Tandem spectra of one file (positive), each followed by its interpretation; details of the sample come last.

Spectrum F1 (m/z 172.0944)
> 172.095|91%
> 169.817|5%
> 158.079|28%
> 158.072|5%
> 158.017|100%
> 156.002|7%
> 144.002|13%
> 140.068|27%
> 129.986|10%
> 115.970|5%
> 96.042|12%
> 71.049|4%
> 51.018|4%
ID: Reads as magnesium adduct ion (MgC7H16O3+). tR 1432 s.

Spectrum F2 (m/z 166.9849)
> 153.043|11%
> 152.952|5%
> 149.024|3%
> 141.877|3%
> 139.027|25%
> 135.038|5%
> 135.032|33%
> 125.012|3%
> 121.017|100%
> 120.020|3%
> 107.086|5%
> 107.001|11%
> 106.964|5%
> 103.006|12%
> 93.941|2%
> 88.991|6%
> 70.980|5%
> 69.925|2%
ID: Reads as inorganic or metal-containing ion. This scan alone may not settle the call. tR 1437 s.

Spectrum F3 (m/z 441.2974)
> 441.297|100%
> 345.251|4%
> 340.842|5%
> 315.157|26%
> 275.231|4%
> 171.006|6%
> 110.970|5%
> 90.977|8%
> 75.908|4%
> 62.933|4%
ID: Tentatively Diisononyl phthalate, CC(C)CCCCCCOC(=O)c1ccccc1C(=O)OCCCCCCC(C)C or a related isomer (C26H42O4, [M+Na]+). tR 1436 s.

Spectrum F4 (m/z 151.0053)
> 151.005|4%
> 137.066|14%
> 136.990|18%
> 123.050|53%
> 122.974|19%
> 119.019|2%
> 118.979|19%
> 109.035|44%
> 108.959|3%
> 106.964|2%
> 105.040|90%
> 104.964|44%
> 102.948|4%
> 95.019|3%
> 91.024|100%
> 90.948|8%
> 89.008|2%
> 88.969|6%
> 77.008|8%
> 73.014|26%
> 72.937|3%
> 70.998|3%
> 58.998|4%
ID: Losses from the precursor: C2H4 to 122.974, CH4O to 118.979, C2H6O to 104.964. tR 1433 s.

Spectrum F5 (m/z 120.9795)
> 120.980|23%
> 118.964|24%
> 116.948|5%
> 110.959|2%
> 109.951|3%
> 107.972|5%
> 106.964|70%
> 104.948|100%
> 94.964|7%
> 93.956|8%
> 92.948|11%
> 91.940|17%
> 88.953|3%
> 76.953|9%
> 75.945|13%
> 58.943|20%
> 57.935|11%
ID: Reads as inorganic or metal-containing ion. tR 1438 s.

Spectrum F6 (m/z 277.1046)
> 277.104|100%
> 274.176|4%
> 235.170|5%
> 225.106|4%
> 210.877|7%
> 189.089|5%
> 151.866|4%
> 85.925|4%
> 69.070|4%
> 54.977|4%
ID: Tentative composition C13H18NaO5+. This scan alone may not settle the call. tR 1435 s.

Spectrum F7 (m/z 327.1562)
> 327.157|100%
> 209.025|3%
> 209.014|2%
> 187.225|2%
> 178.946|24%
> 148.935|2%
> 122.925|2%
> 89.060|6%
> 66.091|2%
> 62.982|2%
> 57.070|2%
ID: Tentative composition C18H24NaO4+. This scan alone may not settle the call. tR 1432 s.

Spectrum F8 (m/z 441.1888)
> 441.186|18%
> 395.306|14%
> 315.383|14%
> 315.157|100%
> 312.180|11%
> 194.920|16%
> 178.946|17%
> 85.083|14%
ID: Tentative composition C23H30NaO7+. tR 1436 s.
Assigned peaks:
  441.186 = C23H30NaO7+ (precursor)
  315.157 = C17H24NaO4+

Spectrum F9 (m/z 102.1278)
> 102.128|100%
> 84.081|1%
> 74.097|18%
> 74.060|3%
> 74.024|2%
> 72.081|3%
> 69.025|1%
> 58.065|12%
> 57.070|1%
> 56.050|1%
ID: Likely Triethylamine, CCN(CC)CC (C6H15N, [M+H]+). Likely class: Organonitrogen compounds. tR 1440 s.
Possible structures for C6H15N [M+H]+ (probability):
  0.76 Triethylamine, CCN(CC)CC
  0.24 other
Assigned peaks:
  102.128 = C6H16N+ (precursor)
  74.097 = C4H12N+ (loss of C2H4)
  72.081 = C4H10N+ (loss of C2H6)
  58.065 = C3H8N+ (loss of C3H8)

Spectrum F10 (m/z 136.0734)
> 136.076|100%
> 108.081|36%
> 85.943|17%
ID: Tentative composition C6H11NNaO+. This scan alone may not settle the call. tR 1435 s.

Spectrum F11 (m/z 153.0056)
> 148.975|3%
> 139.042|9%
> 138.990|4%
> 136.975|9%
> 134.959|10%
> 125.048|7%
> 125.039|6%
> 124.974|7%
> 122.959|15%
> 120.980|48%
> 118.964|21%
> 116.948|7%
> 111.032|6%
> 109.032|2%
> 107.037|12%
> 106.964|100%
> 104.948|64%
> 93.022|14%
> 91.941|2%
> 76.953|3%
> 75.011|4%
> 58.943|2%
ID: Reads as inorganic or metal-containing ion. tR 1431 s.

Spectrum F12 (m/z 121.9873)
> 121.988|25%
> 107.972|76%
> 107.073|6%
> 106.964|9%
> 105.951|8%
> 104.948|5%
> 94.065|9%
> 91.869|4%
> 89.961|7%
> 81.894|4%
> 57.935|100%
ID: Reads as inorganic or metal-containing ion. tR 1436 s.

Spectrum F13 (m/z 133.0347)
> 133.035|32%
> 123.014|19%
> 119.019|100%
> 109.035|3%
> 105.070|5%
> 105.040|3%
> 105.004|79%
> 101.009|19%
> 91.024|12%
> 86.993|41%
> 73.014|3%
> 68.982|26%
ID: Reads as magnesium adduct ion (MgC3H9O4+). tR 1435 s.

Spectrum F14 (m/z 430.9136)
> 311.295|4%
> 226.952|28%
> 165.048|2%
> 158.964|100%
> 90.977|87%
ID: Reads as salt cluster ion (C6H6O12Na7+). tR 1433 s.

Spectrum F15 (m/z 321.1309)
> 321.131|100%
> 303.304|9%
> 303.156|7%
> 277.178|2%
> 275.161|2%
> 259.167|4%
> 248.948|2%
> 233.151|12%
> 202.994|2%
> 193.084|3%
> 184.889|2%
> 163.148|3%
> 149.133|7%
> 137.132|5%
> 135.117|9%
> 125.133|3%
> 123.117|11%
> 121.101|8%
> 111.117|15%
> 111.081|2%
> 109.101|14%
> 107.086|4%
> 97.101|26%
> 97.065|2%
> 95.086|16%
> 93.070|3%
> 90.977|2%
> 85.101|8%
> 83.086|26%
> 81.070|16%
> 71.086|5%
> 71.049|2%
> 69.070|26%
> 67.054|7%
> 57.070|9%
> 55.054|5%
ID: Tentative formulas, best first: C21H21OS+ (score 0.23, explains 86%); C15H22NaO6+ (score 0.11, explains 91%). Small ions: 163.148 C12H19+, 149.133 C11H17+, 137.132 C10H17+, 135.117 C10H15+, 125.133 C9H17+, 123.117 C9H15+, 121.101 C9H13+, 111.117 C8H15+, 111.081 C7H11O+, 109.101 C8H13+, 107.086 C8H11+, 97.101 C7H13+, 95.086 C7H11+, 93.070 C7H9+, 85.101 C6H13+, 83.086 C6H11+, 81.070 C6H9+, 71.086 C5H11+, 71.049 C4H7O+, 69.070 C5H9+, 67.054 C5H7+, 57.070 C4H9+, 55.054 C4H7+. tR 1436 s.

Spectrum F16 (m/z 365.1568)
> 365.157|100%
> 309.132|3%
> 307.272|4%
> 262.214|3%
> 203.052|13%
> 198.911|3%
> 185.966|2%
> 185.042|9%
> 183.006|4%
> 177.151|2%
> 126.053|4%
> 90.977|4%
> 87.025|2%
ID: Ion C17H26NaO7+, likely [M+Na]+ of C17H26O7; structure open. tR 1431 s.
Assigned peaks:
  365.157 = C17H26NaO7+ (precursor)
  309.132 = C14H22NaO6+ (loss of C3H4O)
  203.052 = C6H12NaO6+
  185.042 = C6H10NaO5+

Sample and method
Instrument: Q Exactive HF
Study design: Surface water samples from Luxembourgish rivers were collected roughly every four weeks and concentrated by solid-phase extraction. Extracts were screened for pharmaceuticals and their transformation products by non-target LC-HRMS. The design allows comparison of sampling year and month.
Method: LC-HRMS Q Exactive HF, positive mode
Material: river surface water
Setting: river, Luxembourg monitoring
Extract: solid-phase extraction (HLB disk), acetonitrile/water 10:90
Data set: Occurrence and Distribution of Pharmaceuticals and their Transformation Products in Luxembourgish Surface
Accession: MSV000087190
